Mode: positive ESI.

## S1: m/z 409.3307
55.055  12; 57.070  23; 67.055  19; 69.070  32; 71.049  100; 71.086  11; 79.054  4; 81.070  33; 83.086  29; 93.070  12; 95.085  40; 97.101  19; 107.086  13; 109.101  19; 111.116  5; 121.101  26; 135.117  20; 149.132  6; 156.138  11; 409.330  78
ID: Ion formula C25H45O4+; adduct and structure open. Confidence 0.98. RT 640 s.
Annotated peaks: 409.330 C25H45O4+ precursor; 149.132 C11H17+; 135.117 C10H15+; 121.101 C9H13+; 111.116 C8H15+; 109.101 C8H13+; 107.086 C8H11+; 97.101 C7H13+; 95.085 C7H11+; 93.070 C7H9+; 83.086 C6H11+; 81.070 C6H9+; 79.054 C6H7+; 71.086 C5H11+; 71.049 C4H7O+; 69.070 C5H9+; 67.055 C5H7+; 57.070 C4H9+; 55.055 C4H7+

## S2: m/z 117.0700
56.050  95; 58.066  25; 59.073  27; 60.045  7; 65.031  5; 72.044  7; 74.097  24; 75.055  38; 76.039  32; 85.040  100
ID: Not annotated. RT 583 s.

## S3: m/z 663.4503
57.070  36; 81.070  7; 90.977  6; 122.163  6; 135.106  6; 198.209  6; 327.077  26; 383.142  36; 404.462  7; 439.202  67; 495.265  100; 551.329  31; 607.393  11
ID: Likely Tris(2,4-di-tert-butylphenyl)phosphate, CC(C)(C)c1ccc(OP(=O)(Oc2ccc(C(C)(C)C)cc2C(C)(C)C)Oc2ccc(C(C)(C)C)cc2C(C)(C)C)c(C(C)(C)C)c1 or a close isomer (C42H63O4P, [M+H]+). Class: Organic phosphoric acids and derivatives. Confidence 0.78. RT 682 s.
Annotated peaks: 607.393 C38H56O4P+ loss of C4H8; 551.329 C34H48O4P+ loss of C8H16; 495.265 C30H40O4P+ loss of C12H24; 439.202 C26H32O4P+; 383.142 C22H24O4P+; 327.077 C18H16O4P+; 81.070 C6H9+; 57.070 C4H9+
Candidates for C42H63O4P [M+H]+, with the chance of each: Tris(2,4-di-tert-butylphenyl)phosphate, CC(C)(C)c1ccc(OP(=O)(Oc2ccc(C(C)(C)C)cc2C(C)(C)C)Oc2ccc(C(C)(C)C)cc2C(C)(C)C)c(C(C)(C)C)c1 (48%); tris(3,5-ditert-butylphenyl) phosphate, CC(C)(C)c1cc(OP(=O)(Oc2cc(C(C)(C)C)cc(C(C)(C)C)c2)Oc2cc(C(C)(C)C)cc(C(C)(C)C)c2)cc(C(C)(C)C)c1 (5%); tris[2-(2,4,4-trimethylpentan-2-yl)phenyl] phosphate, CC(C)(C)CC(C)(C)c1ccccc1OP(=O)(Oc1ccccc1C(C)(C)CC(C)(C)C)Oc1ccccc1C(C)(C)CC(C)(C)C (5%); none of these (42%)

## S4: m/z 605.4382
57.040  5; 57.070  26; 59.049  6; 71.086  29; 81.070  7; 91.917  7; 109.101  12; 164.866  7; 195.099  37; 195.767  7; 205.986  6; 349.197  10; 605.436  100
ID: Tentatively CCCCCCCCCCCCCCCCCCCCCC(=O)OCC1OC2OC(C)(C)OC2C2OC(C)(C)OC12 or a related isomer (C34H62O7, [M+Na]+). Confidence 0.59. RT 596 s.
Annotated peaks: 605.436 C34H62NaO7+ precursor; 349.197 C18H30NaO5+; 195.099 C9H16NaO3+; 109.101 C8H13+; 81.070 C6H9+; 71.086 C5H11+; 59.049 C3H7O+; 57.070 C4H9+
Candidates for C34H62O7 [M+Na]+, with the chance of each: CCCCCCCCCCCCCCCCCCCCCC(=O)OCC1OC2OC(C)(C)OC2C2OC(C)(C)OC12 (59%); none of these (41%)

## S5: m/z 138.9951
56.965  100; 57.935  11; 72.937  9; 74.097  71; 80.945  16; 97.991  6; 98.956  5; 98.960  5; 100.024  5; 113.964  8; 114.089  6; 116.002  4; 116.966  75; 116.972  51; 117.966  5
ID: Likely inorganic or metal-containing ion. Confidence 0.80. RT 744 s.

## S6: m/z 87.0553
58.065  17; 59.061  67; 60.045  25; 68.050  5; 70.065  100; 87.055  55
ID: Ion C3H7N2O+, likely [M+H]+ of C3H6N2O; structure open. RT 642 s.

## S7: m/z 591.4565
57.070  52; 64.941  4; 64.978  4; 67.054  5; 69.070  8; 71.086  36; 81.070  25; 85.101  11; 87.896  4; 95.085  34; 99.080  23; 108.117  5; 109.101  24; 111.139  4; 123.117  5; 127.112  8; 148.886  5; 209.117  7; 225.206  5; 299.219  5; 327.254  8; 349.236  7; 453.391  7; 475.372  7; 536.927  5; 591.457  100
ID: Best ion formula, uncertain: C34H64NaO6+. RT 645 s.
Annotated peaks: 591.457 C34H64NaO6+ precursor; 453.391 C26H54NaO4+ loss of C8H10O2; 349.236 C19H34NaO4+; 327.254 C19H35O4+; 299.219 C15H32NaO4+; 209.117 C12H17O3+; 127.112 C8H15O+; 123.117 C9H15+; 109.101 C8H13+; 99.080 C6H11O+; 95.085 C7H11+; 85.101 C6H13+; 81.070 C6H9+; 71.086 C5H11+; 69.070 C5H9+; 67.054 C5H7+; 57.070 C4H9+

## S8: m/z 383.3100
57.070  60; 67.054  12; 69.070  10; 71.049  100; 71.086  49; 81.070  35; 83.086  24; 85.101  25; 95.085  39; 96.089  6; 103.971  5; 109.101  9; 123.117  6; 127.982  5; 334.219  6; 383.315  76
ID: Fragments with one fitting formula: 123.117 C9H15+, 109.101 C8H13+, 95.085 C7H11+, 85.101 C6H13+, 83.086 C6H11+, 81.070 C6H9+, 71.086 C5H11+, 71.049 C4H7O+, 69.070 C5H9+, 67.054 C5H7+, 57.070 C4H9+. RT 615 s.

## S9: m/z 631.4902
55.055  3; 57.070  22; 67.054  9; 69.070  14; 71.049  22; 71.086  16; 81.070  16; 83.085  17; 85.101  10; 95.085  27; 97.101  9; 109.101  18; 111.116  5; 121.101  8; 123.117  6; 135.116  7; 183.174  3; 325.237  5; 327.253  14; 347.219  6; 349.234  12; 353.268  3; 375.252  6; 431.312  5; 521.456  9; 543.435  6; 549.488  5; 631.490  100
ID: Best ion formula, uncertain: C37H68NaO6+. RT 681 s.
Annotated peaks: 631.490 C37H68NaO6+ precursor; 549.488 C35H65O4+ loss of C2H3NaO2; 543.435 C33H60NaO4+ loss of C4H8O2; 431.312 C25H44NaO4+; 375.252 C21H36NaO4+; 353.268 C21H37O4+; 349.234 C19H34NaO4+; 347.219 C19H32NaO4+; 327.253 C19H35O4+; 325.237 C19H33O4+; 183.174 C12H23O+; 135.116 C10H15+; 123.117 C9H15+; 121.101 C9H13+; 111.116 C8H15+; 109.101 C8H13+; 97.101 C7H13+; 95.085 C7H11+; 85.101 C6H13+; 83.085 C6H11+; 81.070 C6H9+; 71.086 C5H11+; 71.049 C4H7O+; 69.070 C5H9+; 67.054 C5H7+; 57.070 C4H9+; 55.055 C4H7+

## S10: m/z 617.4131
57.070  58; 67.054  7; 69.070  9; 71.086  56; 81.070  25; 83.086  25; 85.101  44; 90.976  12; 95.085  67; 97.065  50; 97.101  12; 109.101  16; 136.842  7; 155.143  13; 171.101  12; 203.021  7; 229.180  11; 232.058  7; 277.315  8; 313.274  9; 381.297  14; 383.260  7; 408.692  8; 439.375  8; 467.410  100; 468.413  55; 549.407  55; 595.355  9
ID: Fragments with one fitting formula: 155.143 C10H19O+, 109.101 C8H13+, 97.101 C7H13+, 97.065 C6H9O+, 95.085 C7H11+, 85.101 C6H13+, 83.086 C6H11+, 81.070 C6H9+, 71.086 C5H11+, 69.070 C5H9+, 67.054 C5H7+, 57.070 C4H9+. RT 620 s.

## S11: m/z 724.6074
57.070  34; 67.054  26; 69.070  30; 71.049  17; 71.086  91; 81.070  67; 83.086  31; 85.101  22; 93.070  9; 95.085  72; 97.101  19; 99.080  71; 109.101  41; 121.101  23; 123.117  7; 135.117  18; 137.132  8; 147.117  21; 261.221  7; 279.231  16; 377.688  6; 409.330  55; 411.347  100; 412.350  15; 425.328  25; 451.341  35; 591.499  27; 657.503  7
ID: Best ion formula, uncertain: C43H82NO7+. RT 673 s.
Annotated peaks: 591.499 C37H67O5+ loss of C6H15NO2; 451.341 C27H47O5+; 425.328 C25H45O5+; 411.347 C25H47O4+; 409.330 C25H45O4+; 279.231 C18H31O2+; 261.221 C18H29O+; 147.117 C11H15+; 137.132 C10H17+; 135.117 C10H15+; 123.117 C9H15+; 121.101 C9H13+; 109.101 C8H13+; 99.080 C6H11O+; 97.101 C7H13+; 95.085 C7H11+; 93.070 C7H9+; 85.101 C6H13+; 83.086 C6H11+; 81.070 C6H9+; 71.086 C5H11+; 71.049 C4H7O+; 69.070 C5H9+; 67.054 C5H7+; 57.070 C4H9+

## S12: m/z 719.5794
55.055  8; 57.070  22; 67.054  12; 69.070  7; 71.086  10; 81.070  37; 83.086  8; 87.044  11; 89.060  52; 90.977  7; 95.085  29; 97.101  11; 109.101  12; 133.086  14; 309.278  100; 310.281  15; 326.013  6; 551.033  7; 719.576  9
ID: Fragments with one fitting formula: 109.101 C8H13+, 97.101 C7H13+, 95.085 C7H11+, 89.060 C4H9O2+, 87.044 C4H7O2+, 83.086 C6H11+, 81.070 C6H9+, 71.086 C5H11+, 69.070 C5H9+, 67.054 C5H7+, 57.070 C4H9+, 55.055 C4H7+. Formula candidates: C39H79N2O9+ (score 0.30, explains 84%). RT 683 s.

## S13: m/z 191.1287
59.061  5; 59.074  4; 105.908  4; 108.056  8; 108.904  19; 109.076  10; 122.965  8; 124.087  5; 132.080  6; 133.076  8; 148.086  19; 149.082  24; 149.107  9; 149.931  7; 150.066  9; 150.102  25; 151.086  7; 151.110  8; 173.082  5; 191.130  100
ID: Best ion formula, uncertain: C10H15N4+. Another ion of the same compound would help confirm this. Confidence 0.87. RT 667 s.
Annotated peaks: 191.130 C10H15N4+ precursor; 151.110 C8H13N3+•; 150.102 C8H12N3+ loss of C2H3N; 149.107 C9H13N2+ loss of CH2N2; 149.082 C7H9N4+ loss of C3H6; 148.086 C8H10N3+ loss of C2H5N; 133.076 C8H9N2+ loss of C2H6N2; 132.080 C9H10N+ loss of CH5N3; 124.087 C6H10N3+ loss of C4H5N; 109.076 C6H9N2+ loss of C4H6N2; 108.056 C5H6N3+ loss of C5H9N; 59.061 C2H7N2+ loss of C8H8N2

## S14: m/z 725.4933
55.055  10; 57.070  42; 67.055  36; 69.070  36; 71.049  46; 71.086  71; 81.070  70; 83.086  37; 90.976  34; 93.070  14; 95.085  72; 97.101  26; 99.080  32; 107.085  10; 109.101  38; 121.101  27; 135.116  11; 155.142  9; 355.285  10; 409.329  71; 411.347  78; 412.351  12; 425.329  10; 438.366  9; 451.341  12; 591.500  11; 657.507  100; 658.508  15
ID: Fragments with one fitting formula: 135.116 C10H15+, 121.101 C9H13+, 109.101 C8H13+, 107.085 C8H11+, 97.101 C7H13+, 95.085 C7H11+, 93.070 C7H9+, 83.086 C6H11+, 81.070 C6H9+, 71.086 C5H11+, 71.049 C4H7O+, 69.070 C5H9+, 67.055 C5H7+, 57.070 C4H9+, 55.055 C4H7+. Formula candidates: C39H69N2O10+ (score 0.23, explains 90%). RT 675 s.

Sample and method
Source given for the study: food fermentation metagenome
Mass spectrometer: Q Exactive
Preparation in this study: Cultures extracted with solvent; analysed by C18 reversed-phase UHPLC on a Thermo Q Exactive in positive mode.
Method: C18 RP-UHPLC positive, Q Exactive
Project: cheese cultures - Jan 2018
Accession: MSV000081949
